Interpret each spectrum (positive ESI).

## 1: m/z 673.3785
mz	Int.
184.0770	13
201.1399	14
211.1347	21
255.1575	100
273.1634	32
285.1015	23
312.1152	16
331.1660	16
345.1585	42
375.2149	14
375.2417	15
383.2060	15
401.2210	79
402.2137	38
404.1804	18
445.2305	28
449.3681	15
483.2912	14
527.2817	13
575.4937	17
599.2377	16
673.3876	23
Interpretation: The ion is C34H57O13+. This ion alone may not settle the call. Observed at 7.1 min.

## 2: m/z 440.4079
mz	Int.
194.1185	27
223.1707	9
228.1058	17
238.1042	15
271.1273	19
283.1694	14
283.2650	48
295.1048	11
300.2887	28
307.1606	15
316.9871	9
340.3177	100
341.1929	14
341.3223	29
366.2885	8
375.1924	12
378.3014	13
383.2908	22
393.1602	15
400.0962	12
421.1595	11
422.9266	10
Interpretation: The ion is C27H54NO3+. A better scan would help confirm this. Observed at 7.4 min.

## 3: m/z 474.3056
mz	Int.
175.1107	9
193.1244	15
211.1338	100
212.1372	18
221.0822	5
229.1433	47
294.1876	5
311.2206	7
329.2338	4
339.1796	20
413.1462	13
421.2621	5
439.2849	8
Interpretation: The ion is C24H44NO8+. This ion alone may not settle the call. Observed at 6.8 min.

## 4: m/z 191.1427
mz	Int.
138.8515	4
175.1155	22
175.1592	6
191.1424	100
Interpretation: Likely formula C13H18O ([M+H]+, ion C13H19O+). Observed at 7.4 min.

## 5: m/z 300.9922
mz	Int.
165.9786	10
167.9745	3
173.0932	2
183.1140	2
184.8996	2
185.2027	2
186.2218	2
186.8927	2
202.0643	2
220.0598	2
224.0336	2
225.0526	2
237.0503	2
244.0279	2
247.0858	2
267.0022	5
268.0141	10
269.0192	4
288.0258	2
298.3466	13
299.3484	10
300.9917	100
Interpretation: The ion is C14H9N2S3+. A better scan would help confirm this. Observed at 6.9 min.

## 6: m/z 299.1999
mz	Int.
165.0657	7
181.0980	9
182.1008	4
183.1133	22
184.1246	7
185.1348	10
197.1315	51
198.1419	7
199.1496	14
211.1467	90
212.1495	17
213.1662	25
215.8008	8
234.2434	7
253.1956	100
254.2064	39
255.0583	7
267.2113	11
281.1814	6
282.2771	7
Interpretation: The ion is C20H27O2+. A better scan would help confirm this. Observed at 7.2 min.

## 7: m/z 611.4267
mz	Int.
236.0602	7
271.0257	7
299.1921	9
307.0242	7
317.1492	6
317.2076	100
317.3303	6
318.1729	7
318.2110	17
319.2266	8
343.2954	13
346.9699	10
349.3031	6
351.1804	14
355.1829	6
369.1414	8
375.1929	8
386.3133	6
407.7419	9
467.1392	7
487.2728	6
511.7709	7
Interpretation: Ion formula probably C36H60NaO6+. A better scan would help confirm this. Confidence 0.70. Observed at 6.8 min.
Annotated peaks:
- 351.1804 C19H27O6+
- 343.2954 C22H40NaO+
- 319.2266 C20H31O3+
- 317.2076 C18H30NaO3+

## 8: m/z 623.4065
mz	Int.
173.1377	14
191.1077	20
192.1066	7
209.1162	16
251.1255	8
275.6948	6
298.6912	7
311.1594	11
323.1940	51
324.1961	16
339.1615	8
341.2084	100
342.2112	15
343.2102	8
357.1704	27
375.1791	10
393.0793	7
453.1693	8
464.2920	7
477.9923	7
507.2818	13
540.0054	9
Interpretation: The ion is C40H56NaO4+. A better scan would help confirm this. Observed at 7.2 min.

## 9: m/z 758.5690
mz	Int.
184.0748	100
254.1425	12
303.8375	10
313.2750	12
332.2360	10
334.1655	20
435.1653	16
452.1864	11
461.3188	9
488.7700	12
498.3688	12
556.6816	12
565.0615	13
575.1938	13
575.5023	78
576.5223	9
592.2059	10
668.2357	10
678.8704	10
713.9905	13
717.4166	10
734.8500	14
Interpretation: Likely formula C42H80NO8P ([M+H]+, ion C42H81NO8P+). Confidence 0.81. Observed at 7.0 min.
Annotated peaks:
- 575.5023 C37H67O4+
- 498.3688 C28H53NO4P+
- 334.1655 C18H24NO5+
- 313.2750 C22H35N+•
- 184.0748 C12H10NO+

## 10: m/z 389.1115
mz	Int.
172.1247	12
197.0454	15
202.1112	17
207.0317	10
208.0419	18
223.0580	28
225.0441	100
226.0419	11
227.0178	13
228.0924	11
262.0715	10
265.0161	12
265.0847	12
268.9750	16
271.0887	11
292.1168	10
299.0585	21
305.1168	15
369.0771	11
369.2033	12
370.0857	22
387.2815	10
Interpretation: Ion formula probably C20H16F3N2O3+. A better scan would help confirm this. Observed at 7.1 min.

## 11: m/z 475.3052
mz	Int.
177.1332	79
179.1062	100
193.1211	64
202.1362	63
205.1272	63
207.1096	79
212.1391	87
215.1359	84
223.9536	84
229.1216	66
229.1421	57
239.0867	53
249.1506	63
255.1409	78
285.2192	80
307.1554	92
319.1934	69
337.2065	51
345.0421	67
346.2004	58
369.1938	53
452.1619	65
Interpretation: Ion formula probably C28H43O6+. This ion alone may not settle the call. Some main peaks are unassigned, so the spectrum may be mixed. Observed at 6.9 min.

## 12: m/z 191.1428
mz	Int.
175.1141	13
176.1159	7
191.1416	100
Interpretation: The ion is C13H19O+. A better scan would help confirm this. Observed at 7.4 min.

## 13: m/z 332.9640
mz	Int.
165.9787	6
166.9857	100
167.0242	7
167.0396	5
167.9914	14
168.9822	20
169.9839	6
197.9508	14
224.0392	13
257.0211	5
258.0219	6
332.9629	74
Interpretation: Likely inorganic or metal-containing ion. Confidence 0.80. Observed at 7.3 min.

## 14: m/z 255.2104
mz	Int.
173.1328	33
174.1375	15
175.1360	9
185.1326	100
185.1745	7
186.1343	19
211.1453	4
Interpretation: Ion formula probably C19H27+. May be an in-source fragment. Confidence 0.83. Observed at 7.2 min.
Annotated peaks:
- 185.1326 C14H17+ (loss of C5H10)
- 173.1328 C13H17+ (loss of C6H10)

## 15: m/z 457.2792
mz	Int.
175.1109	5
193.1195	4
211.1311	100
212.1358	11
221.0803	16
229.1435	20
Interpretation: The ion is C24H41O8+. A better scan would help confirm this. Observed at 6.8 min.

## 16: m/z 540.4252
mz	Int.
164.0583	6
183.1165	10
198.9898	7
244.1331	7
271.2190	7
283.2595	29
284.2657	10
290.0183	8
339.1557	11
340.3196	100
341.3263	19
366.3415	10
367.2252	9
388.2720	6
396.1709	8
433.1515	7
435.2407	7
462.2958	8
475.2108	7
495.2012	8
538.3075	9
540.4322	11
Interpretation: Ion formula probably C31H58NO6+. Confidence 0.84. Observed at 7.5 min.
Annotated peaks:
- 340.3196 C21H42NO2+
- 244.1331 C15H18NO2+
- 183.1165 C14H15+

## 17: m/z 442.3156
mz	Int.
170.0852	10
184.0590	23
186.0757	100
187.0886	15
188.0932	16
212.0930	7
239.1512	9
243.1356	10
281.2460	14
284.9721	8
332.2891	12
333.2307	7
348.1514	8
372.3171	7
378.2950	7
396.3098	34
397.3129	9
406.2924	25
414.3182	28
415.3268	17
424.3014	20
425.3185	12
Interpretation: Ion formula probably C24H44NO6+. Observed at 7.0 min.

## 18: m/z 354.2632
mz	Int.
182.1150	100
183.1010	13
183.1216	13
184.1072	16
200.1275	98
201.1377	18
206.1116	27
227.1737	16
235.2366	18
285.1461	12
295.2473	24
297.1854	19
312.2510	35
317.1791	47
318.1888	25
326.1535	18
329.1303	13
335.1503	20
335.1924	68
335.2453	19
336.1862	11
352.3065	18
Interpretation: Ion formula probably C20H36NO4+. Some main peaks are unassigned, so the spectrum may be mixed. Observed at 6.6 min.

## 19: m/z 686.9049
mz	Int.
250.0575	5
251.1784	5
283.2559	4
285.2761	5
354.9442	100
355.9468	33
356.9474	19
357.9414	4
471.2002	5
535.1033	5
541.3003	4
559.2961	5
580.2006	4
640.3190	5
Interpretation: Likely inorganic or metal-containing ion. A better scan would help confirm this. Confidence 0.71. Observed at 7.3 min.

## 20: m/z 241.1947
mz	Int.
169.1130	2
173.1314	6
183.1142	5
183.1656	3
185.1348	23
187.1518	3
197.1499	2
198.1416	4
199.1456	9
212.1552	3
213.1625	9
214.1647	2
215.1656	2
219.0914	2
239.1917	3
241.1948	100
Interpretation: The ion is C18H25+. A better scan would help confirm this. Observed at 7.2 min.

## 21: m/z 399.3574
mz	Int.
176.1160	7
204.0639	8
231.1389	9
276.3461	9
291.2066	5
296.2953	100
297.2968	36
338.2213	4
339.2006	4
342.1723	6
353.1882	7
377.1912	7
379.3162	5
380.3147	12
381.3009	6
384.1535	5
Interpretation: Likely formula C23H46N2O3 ([M+H]+, ion C23H47N2O3+). Confidence 0.79. Observed at 6.5 min.
Annotated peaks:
- 296.2953 C19H38NO+
Ranked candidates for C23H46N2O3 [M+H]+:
- pendecamaine, CCCCCCCCCCCCCCCC(=O)NCCC[N+](C)(C)CC(=O)[O-], p=0.38
- none of these, p=0.62

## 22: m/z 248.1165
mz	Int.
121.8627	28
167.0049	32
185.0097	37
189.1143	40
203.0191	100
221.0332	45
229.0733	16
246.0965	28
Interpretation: Likely metal adduct ion. Confidence 0.53. Observed at 6.8 min.

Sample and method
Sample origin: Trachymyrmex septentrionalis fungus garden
Mass spectrometer: maXis
Method: C18 reversed phase, ESI, maXis Q-TOF
Material: fungus garden
Extract: dichloromethane/methanol
Project: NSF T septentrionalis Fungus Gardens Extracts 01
